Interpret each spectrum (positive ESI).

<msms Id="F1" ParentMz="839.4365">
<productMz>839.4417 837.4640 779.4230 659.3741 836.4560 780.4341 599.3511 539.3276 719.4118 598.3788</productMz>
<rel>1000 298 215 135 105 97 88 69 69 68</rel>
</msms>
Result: Ion formula probably C41H68NaO16+. This scan alone may not settle the call. RT = 6.8 min

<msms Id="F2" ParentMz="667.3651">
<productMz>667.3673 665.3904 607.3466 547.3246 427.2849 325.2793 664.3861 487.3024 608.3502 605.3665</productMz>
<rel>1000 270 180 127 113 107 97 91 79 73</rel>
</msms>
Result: Losses from the precursor: C6H12O6 to 487.3024. No confident formula. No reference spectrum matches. RT = 6.7 min

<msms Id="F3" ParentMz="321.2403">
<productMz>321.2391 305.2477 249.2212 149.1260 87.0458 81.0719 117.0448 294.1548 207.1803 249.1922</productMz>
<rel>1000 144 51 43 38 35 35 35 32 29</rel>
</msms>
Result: Ion formula probably C18H34NaO3+. This scan alone may not settle the call. RT = 6.6 min

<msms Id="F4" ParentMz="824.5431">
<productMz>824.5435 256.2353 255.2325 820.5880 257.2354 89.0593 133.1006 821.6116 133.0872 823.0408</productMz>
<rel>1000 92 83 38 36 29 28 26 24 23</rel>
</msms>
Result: Low-mass fragments fit 89.0593 C4H9O2+. Often a marker: 89.0593 (polyethylene glycol unit); isomers are possible. No confident formula. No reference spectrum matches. RT = 6.8 min

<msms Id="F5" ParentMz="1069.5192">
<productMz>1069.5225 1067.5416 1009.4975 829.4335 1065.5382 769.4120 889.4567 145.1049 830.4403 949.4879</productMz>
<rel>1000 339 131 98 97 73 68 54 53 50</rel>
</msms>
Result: Ion formula probably C51H82NaO22+. Estimated probability 0.51. RT = 6.7 min.
Peak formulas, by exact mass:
- 769.4120 = C41H62NaO12+
- 830.4403 = C43H67NaO14+•
- 889.4567 = C45H70NaO16+
- 1069.5225 = precursor

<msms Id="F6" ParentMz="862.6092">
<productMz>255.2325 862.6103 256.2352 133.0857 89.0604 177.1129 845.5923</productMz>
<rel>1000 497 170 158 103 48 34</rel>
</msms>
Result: Likely CCCCCCCCCCCCCC(=O)OCCOCCOCCOCCOCCOCCOCCOCCOCCOCCOCCOCCOCCOCCO or a close isomer (C42H84O16, [M+NH4]+). Class: Fatty Acyls. Estimated probability 0.77. RT = 6.8 min.
Peak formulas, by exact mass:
- 89.0604 = C4H9O2+
- 177.1129 = C8H17O4+
- 255.2325 = C16H31O2+
- 862.6103 = precursor
Ranked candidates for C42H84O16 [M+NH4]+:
- CCCCCCCCCCCCCC(=O)OCCOCCOCCOCCOCCOCCOCCOCCOCCOCCOCCOCCOCCOCCO (77%)
- none of these (23%)

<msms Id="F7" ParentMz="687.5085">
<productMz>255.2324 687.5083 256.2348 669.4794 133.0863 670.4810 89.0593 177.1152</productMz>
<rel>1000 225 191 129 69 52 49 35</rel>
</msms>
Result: Likely formula C35H72O12 ([M+H]+, ion C35H73O12+). What was isolated is the M+2 isotope of that ion. Estimated probability 0.71. RT = 6.9 min

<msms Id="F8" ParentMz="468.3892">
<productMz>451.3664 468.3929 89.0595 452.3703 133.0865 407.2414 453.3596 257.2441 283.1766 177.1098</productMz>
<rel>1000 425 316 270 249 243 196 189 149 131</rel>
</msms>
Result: Ion formula probably C24H54NO7+. This scan alone may not settle the call. RT = 6.6 min

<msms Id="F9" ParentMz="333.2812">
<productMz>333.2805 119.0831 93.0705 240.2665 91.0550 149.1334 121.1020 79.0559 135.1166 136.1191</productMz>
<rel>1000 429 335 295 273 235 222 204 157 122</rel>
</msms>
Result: Low-mass fragments fit 93.0705 C7H9+, 91.0550 C7H7+. Often a marker: 91.0550 (benzyl or tropylium); isomers are possible. No confident formula. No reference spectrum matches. RT = 6.7 min

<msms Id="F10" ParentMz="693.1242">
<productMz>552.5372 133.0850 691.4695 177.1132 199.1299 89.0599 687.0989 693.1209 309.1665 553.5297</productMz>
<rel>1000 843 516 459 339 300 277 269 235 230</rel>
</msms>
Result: Low-mass fragments fit 89.0599 C4H9O2+. Often a marker: 89.0599 (polyethylene glycol unit); isomers are possible. No confident formula. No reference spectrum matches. RT = 6.7 min

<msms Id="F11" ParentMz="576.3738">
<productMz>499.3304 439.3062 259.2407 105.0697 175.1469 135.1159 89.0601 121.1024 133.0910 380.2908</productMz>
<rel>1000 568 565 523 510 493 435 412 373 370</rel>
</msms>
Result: Low-mass fragments fit 135.1159 C10H15+, 105.0697 C8H9+, 89.0601 C4H9O2+. Often a marker: 89.0601 (polyethylene glycol unit); isomers are possible. No confident formula. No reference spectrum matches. RT = 6.7 min

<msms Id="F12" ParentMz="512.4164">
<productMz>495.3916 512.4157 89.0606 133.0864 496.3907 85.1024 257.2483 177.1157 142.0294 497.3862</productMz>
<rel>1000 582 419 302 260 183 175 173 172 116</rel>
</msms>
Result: Ion formula probably C26H58NO8+. This scan alone may not settle the call. RT = 6.6 min

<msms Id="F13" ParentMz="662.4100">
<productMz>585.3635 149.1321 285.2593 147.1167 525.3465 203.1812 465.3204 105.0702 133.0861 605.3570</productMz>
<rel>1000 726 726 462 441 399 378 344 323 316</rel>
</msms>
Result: Ion formula probably C33H60NO12+. Estimated probability 0.57. RT = 6.7 min.
Peak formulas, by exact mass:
- 105.0702 = C8H9+
- 147.1167 = C11H15+
- 149.1321 = C11H17+
- 465.3204 = C27H45O6+
- 585.3635 = C31H53O10+ (loss of C2H7NO2)

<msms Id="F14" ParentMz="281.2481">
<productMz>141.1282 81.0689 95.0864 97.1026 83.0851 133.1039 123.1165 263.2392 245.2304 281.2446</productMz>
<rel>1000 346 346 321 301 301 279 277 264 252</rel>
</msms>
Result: Composition C18H33O2+; not identified further. This scan alone may not settle the call. RT = 6.6 min

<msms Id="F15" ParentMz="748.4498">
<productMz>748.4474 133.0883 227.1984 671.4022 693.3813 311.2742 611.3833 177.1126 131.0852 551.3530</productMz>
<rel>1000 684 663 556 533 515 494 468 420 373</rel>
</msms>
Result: Low-mass fragments fit 131.0852 C10H11+. No confident formula. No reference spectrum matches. RT = 6.7 min

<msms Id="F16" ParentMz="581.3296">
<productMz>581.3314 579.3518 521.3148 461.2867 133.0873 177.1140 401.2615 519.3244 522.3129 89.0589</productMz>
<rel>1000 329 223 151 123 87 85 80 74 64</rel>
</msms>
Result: Ion formula probably C31H49O10+. This scan alone may not settle the call. RT = 6.7 min

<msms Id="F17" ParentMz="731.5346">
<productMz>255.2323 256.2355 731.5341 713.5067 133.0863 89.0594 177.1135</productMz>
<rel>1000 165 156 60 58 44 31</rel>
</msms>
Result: Ion formula probably C37H77O13+. What was isolated is the M+2 isotope of that ion. Estimated probability 0.71. RT = 6.9 min

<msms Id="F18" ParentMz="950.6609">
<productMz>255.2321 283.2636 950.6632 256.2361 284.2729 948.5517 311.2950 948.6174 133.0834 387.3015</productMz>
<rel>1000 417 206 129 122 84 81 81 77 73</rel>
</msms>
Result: [M+NH4]+ of C46H92O18; a weak lead is CCCCCCCCCCCCCC(=O)OCCOCCOCCOCCOCCOCCOCCOCCOCCOCCOCCOCCOCCOCCOCCOCCO or something close to it. This scan alone may not settle the call. Estimated probability 0.69. RT = 6.8 min.
Peak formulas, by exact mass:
- 255.2321 = C16H31O2+
- 283.2636 = C18H35O2+
- 311.2950 = C20H39O2+
- 387.3015 = C29H39+
- 950.6632 = precursor
Ranked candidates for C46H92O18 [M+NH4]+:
- CCCCCCCCCCCCCC(=O)OCCOCCOCCOCCOCCOCCOCCOCCOCCOCCOCCOCCOCCOCCOCCOCCO (69%)
- none of these (31%)

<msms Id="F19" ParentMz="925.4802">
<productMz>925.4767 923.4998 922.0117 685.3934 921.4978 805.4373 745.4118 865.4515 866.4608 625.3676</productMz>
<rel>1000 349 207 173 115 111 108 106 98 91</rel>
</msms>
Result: Ion formula probably C45H74NaO18+. This scan alone may not settle the call. Estimated probability 0.76. RT = 6.8 min.
Peak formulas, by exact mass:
- 625.3676 = C35H54NaO8+
- 745.4118 = C39H62NaO12+
- 865.4515 = C43H70NaO16+ (loss of C2H4O2)
- 925.4767 = precursor

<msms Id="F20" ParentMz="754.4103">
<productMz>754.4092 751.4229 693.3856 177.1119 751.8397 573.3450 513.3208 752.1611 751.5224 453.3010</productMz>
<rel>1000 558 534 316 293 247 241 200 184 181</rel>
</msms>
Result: No confident formula. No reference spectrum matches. RT = 6.7 min

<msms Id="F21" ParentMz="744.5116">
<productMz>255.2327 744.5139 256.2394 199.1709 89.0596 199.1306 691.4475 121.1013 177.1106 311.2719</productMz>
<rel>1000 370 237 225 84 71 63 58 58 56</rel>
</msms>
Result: [M+NH4]+ of C36H70O14; a weak lead is CCCCCCCCCCCC(=O)OCCOCCOCCOCCOCCOCCOCCOCCOCCOCCOCCOC(C)=O or something close to it. This scan alone may not settle the call. Estimated probability 0.50. RT = 6.8 min.
Peak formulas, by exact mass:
- 89.0596 = C4H9O2+
- 121.1013 = C9H13+
- 255.2327 = C16H31O2+
- 311.2719 = C23H35+
- 744.5139 = precursor
Ranked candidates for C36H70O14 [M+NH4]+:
- CCCCCCCCCCCC(=O)OCCOCCOCCOCCOCCOCCOCCOCCOCCOCCOCCOC(C)=O (50%)
- CCCCCCCCCCCC(=O)OCCOCCOCCOCCOCCOCCOCCOCCOCCOCCOCCC(=O)OC (3%)
- none of these (47%)

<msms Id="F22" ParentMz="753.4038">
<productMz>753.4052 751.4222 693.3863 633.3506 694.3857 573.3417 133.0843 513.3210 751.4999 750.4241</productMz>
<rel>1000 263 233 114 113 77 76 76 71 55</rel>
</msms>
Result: Losses from the precursor: C6H12O6 to 573.3417. No confident formula. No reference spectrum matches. RT = 6.7 min

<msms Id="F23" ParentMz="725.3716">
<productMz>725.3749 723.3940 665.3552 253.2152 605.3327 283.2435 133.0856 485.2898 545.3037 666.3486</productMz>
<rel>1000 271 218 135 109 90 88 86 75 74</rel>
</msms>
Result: Ion formula probably C35H58NaO14+. This scan alone may not settle the call. Estimated probability 0.79. RT = 6.6 min.
Peak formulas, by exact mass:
- 253.2152 = C16H29O2+
- 605.3327 = C33H49O10+
- 665.3552 = C35H53O12+ (loss of H5NaO2)
- 725.3749 = precursor

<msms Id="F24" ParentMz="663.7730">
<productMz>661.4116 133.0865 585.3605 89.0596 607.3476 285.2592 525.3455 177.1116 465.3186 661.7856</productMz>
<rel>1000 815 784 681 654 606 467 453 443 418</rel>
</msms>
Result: Low-mass fragments fit 89.0596 C4H9O2+. Often a marker: 89.0596 (polyethylene glycol unit); isomers are possible. No confident formula. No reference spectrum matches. RT = 6.8 min

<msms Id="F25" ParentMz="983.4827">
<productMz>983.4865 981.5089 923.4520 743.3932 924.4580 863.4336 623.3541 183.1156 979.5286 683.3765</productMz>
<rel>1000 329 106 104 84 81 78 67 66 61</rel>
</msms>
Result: Ion formula probably C47H76NaO20+. Estimated probability 0.80. RT = 6.6 min.
Peak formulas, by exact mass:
- 183.1156 = C14H15+
- 623.3541 = C35H52NaO8+
- 683.3765 = C37H56NaO10+
- 863.4336 = C43H68NaO16+
- 983.4865 = precursor

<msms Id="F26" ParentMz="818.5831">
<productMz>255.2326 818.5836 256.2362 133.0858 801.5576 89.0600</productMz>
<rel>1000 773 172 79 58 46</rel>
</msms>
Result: [M+NH4]+ of C40H80O15; a weak lead is CCCCCCCCCCCCCC(=O)OCCOCCOCCOCCOCCOCCOCCOCCOCCOCCOCCOCCOCCO or something close to it. This scan alone may not settle the call. Estimated probability 0.64. RT = 6.8 min.
Peak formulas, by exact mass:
- 89.0600 = C4H9O2+
- 255.2326 = C16H31O2+
- 801.5576 = C40H81O15+ (loss of NH3)
- 818.5836 = precursor
Ranked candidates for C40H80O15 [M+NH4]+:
- CCCCCCCCCCCCCC(=O)OCCOCCOCCOCCOCCOCCOCCOCCOCCOCCOCCOCCOCCO (64%)
- none of these (36%)

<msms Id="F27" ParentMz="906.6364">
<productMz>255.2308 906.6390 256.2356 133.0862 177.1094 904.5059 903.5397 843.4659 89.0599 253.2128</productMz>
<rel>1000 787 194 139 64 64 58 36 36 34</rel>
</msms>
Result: [2M+NH4]+ of C31H40O2; best candidate, uncertain: Menaquinone-4, CC(C)=CCCC(C)=CCCC(C)=CCCC(C)=CCC1=C(C)C(=O)c2ccccc2C1=O. This ion alone may not settle the call. Estimated probability 0.52. RT = 6.8 min.
Peak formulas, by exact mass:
- 255.2308 = C16H31O2+
- 906.6390 = precursor

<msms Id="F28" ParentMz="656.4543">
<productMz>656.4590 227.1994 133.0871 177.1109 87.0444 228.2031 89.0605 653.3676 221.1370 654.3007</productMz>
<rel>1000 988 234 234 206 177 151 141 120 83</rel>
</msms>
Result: Likely CCCCCCCCCCCC(=O)OCCOCCOCCOCCOCCOCCOCCOCCOCCOC(C)=O or a close isomer (C32H62O12, [M+NH4]+). This scan alone may not settle the call. Estimated probability 0.74. RT = 6.8 min.
Peak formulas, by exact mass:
- 87.0444 = C4H7O2+
- 89.0605 = C4H9O2+
- 177.1109 = C8H17O4+
- 221.1370 = C10H21O5+
- 227.1994 = C14H27O2+
- 656.4590 = precursor
Ranked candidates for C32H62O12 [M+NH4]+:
- CCCCCCCCCCCC(=O)OCCOCCOCCOCCOCCOCCOCCOCCOCCOC(C)=O (74%)
- none of these (26%)

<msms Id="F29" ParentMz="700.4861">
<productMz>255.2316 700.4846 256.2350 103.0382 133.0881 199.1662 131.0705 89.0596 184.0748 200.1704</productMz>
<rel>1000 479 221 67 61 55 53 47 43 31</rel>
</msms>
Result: Likely formula C34H66O13 ([M+NH4]+, ion C34H70NO13+). Estimated probability 0.88. RT = 6.9 min.
Peak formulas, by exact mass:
- 89.0596 = C4H9O2+
- 103.0382 = C4H7O3+
- 131.0705 = C6H11O3+
- 184.0748 = C12H10NO+
- 255.2316 = C16H31O2+
- 700.4846 = precursor
Ranked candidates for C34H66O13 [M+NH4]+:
- CCCCCCCCCCCCCC(=O)OCCOCCOCCOCCOCCOCCOCCOCCOCCOCC(=O)O (in silico) (22%)
- none of these (78%)

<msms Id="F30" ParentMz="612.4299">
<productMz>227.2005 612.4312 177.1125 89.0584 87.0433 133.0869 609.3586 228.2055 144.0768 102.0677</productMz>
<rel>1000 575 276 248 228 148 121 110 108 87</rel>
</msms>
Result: Likely formula C30H58O11 ([M+NH4]+, ion C30H62NO11+). This ion alone may not settle the call. Estimated probability 0.75. RT = 6.8 min.
Peak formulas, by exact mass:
- 87.0433 = C4H7O2+
- 177.1125 = C8H17O4+
- 227.2005 = C14H27O2+
- 612.4312 = precursor

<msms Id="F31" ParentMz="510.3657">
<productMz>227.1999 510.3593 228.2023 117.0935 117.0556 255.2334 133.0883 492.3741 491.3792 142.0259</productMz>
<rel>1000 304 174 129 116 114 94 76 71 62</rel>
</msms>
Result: Likely formula C25H48O9 ([M+NH4]+, ion C25H52NO9+). This scan alone may not settle the call. Estimated probability 0.71. RT = 6.8 min.
Peak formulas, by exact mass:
- 227.1999 = C14H27O2+
- 510.3593 = precursor
Ranked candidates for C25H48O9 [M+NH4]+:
- CCCCCCCCCCCC(=O)OCCOCCOCCOCCOCCOCCC(=O)O (30%)
- CCCCCCCCCCCC(=O)OCCOCCOCCOCCOCCOCC(=O)OC (11%)
- none of these (59%)

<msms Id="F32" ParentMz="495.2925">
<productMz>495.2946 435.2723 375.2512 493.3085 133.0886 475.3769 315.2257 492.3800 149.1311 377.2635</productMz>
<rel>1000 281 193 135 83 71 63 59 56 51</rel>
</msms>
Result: Ion formula probably C25H44NaO8+. RT = 6.7 min

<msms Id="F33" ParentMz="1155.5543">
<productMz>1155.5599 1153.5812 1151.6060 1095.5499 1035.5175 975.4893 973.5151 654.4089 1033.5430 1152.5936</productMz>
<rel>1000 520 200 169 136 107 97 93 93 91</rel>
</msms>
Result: Losses from the precursor: C6H12O6 to 975.4893. No confident formula. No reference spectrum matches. RT = 6.7 min

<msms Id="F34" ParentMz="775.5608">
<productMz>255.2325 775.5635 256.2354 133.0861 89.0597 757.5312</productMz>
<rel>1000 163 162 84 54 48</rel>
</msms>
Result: Ion formula probably C39H81O14+. What was isolated is the M+2 isotope of that ion. Estimated probability 0.68. RT = 6.8 min

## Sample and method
Organism or sample type: Homo sapiens
Mass spectrometer: maXis
Study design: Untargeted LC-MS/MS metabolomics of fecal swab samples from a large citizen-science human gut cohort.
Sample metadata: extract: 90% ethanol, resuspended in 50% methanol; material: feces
Title: AmericanGut3K dataset
